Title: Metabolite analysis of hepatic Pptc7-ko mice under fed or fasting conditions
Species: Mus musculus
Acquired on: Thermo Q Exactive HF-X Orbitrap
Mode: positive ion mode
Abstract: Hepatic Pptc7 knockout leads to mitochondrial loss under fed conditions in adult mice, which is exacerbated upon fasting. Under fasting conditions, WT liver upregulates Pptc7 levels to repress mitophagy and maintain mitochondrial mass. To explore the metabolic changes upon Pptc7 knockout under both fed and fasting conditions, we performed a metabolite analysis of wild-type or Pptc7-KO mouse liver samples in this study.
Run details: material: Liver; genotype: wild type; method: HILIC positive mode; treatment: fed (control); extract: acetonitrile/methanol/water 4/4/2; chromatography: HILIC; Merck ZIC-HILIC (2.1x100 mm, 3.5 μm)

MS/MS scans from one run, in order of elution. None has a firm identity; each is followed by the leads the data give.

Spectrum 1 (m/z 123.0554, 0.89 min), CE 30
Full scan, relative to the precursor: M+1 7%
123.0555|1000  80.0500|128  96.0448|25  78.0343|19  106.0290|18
Likely Nicotinamide, NC(=O)c1cccnc1 or a close isomer (C6H6N2O, [M+H]+). Class: Pyridines and derivatives.
Candidates for C6H6N2O [M+H]+, with the chance of each: Nicotinamide, NC(=O)c1cccnc1 45% | not listed 55%
Peak assignments: 123.0555 C6H7N2O+ precursor | 106.0290 C6H4NO+ (NH3 lost) | 96.0448 C5H6NO+ (HCN lost) | 80.0500 C5H6N+ (HNCO lost) | 78.0343 C5H4N+ (CH3NO lost)

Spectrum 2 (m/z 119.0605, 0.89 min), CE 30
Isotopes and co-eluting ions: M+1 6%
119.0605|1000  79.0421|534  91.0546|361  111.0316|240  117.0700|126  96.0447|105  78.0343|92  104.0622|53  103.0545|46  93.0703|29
Ion C7H7N2+, likely [M+H]+ of C7H6N2; structure open.

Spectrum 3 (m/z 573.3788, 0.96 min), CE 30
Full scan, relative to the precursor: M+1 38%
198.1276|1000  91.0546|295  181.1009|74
By mass alone: 91.0546 C7H7+. Often a marker: 91.0546 (benzyl or tropylium); isomers are possible. Ranked ion formulas (unconfirmed): C35H49N4O3+ 0.11.

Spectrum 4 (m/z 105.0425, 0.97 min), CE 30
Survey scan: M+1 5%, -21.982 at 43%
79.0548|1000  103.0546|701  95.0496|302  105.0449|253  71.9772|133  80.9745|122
No annotation.

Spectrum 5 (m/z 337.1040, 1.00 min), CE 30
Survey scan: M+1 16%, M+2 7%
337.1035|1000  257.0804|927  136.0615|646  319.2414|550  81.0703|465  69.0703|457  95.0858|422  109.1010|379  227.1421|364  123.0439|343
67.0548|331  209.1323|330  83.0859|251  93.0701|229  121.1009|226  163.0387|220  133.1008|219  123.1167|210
Ion C15H22KO6+, likely [M+K]+ of C15H22O6; structure open. Another ion of the same compound would help confirm this.
Peak assignments: 337.1035 C15H22KO6+ precursor | 163.0387 C9H7O3+ (C6H15KO3 lost) | 133.1008 C10H13+ | 123.1167 C9H15+ | 123.0439 C7H7O2+ | 121.1009 C9H13+ | 109.1010 C8H13+ | 95.0858 C7H11+ | 93.0701 C7H9+ | 83.0859 C6H11+ | 81.0703 C6H9+ | 69.0703 C5H9+ | 67.0548 C5H7+

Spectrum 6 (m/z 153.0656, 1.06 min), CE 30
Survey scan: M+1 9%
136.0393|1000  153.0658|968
Ion C7H9N2O2+, likely [M+H]+ of C7H8N2O2; structure open.
Candidates for C7H8N2O2 [M+H]+, with the chance of each: N1-Methyl-4-pyridone-3-carboxamide, Cn1ccc(=O)c(C(N)=O)c1 33% | not listed 67%
Peak assignments: 153.0658 C7H9N2O2+ precursor | 136.0393 C7H6NO2+ (NH3 lost)

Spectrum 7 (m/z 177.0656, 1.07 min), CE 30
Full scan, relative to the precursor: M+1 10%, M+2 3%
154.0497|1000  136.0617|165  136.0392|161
Best ion formula, uncertain: C9H9N2O2+. The call may need more than this one scan. Some main peaks are unassigned, so the spectrum may be mixed.

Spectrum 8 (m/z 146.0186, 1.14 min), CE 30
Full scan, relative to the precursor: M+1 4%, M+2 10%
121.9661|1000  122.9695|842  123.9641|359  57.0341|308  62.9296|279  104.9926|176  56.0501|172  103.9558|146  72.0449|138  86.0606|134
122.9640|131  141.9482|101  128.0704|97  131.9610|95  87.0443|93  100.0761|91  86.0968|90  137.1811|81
Likely inorganic or metal-containing ion.

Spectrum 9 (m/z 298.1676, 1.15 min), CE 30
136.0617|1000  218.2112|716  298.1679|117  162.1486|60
Mass differences fit SO3 to 218.2112. By mass alone: 162.1486 C8H20NO2+, 136.0617 C5H6N5+. Often a marker: 136.0617 (protonated adenine); isomers are possible. The spectrum may be mixed.

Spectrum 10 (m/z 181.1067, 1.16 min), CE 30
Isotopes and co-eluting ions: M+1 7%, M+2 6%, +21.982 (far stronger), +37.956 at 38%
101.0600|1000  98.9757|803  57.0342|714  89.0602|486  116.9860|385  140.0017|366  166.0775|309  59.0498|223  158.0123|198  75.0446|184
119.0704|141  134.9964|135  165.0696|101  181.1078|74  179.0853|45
By mass alone: 119.0704 C5H11O3+, 89.0602 C4H9O2+, 75.0446 C3H7O2+. Often a marker: 89.0602 (polyethylene glycol unit); isomers are possible.

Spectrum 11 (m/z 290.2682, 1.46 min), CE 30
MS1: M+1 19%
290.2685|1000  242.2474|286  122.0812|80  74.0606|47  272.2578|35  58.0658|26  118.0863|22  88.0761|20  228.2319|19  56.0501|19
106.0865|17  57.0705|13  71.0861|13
[M+H]+ of C16H35NO3; a weak lead is N,N-bis(2-hydroxyethyl)dodecan-1-amine oxide, CCCCCCCCCCCC[N+]([O-])(CCO)CCO or something close to it. Class: Organonitrogen compounds.
Candidates for C16H35NO3 [M+H]+, with the chance of each: N,N-bis(2-hydroxyethyl)dodecan-1-amine oxide, CCCCCCCCCCCC[N+]([O-])(CCO)CCO 30% | not listed 70%
Peak assignments: 290.2685 C16H36NO3+ precursor | 272.2578 C16H34NO2+ (H2O lost) | 242.2474 C15H32NO+ (CH4O2 lost) | 228.2319 C14H30NO+ (C2H6O2 lost) | 122.0812 C4H12NO3+ (C12H24 lost) | 118.0863 C5H12NO2+ (C11H24O lost) | 106.0865 C4H12NO2+ (C12H24O lost) | 88.0761 C4H10NO+ | 74.0606 C3H8NO+ | 71.0861 C5H11+ | 58.0658 C3H8N+ | 57.0705 C4H9+ | 56.0501 C3H6N+

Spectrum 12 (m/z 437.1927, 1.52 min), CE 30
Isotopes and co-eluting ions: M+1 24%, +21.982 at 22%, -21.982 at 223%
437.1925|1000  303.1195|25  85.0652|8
Best ion formula, uncertain: C24H30NaO6+. This scan alone may not settle the call.

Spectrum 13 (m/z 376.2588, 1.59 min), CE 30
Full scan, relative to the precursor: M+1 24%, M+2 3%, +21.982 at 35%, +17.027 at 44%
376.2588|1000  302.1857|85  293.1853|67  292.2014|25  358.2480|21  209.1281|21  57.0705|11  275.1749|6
Likely CC(C)(C)C(=O)Nc1cc(NC(=O)C(C)(C)C)cc(NC(=O)C(C)(C)C)c1 (C21H33N3O3, [M+H]+). Class: Benzene and substituted derivatives.
Candidates for C21H33N3O3 [M+H]+, with the chance of each: CC(C)(C)C(=O)Nc1cc(NC(=O)C(C)(C)C)cc(NC(=O)C(C)(C)C)c1 76% | not listed 24%
Peak assignments: 376.2588 C21H34N3O3+ precursor | 302.1857 C17H24N3O2+ (C4H10O lost) | 293.1853 C16H25N2O3+ (C5H9N lost) | 292.2014 C16H26N3O2+ from *Nc1cc(NC(=O)C(C)(C)C)cc(NC(=O)C(C)(C)C)c1 | 275.1749 C16H23N2O2+ from *c1cc(NC(=O)C(C)(C)C)cc(NC(=O)C(C)(C)C)c1 | 209.1281 C11H17N2O2+ (C10H17NO lost) | 57.0705 C4H9+ from *C(C)(C)C

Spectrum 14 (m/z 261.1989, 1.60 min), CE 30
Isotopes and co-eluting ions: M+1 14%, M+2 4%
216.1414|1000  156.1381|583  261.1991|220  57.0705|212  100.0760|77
Mass differences fit C2H7N to 216.1414. Ranked ion formulas (unconfirmed): C13H29N2OS+ 0.62. The first would be C13H28N2OS as [M+H]+. If C13H29N2OS+: main product ions: 216.1414 C11H22NOS+, 156.1381 C9H18NO+, 100.0760 C5H10NO+, 57.0705 C4H9+.

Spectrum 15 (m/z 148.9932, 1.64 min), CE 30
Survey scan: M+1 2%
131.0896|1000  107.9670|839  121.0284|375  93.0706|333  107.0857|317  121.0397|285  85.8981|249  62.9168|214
Best ion formula, uncertain: C4H6ClN2S+. This scan alone may not settle the call.
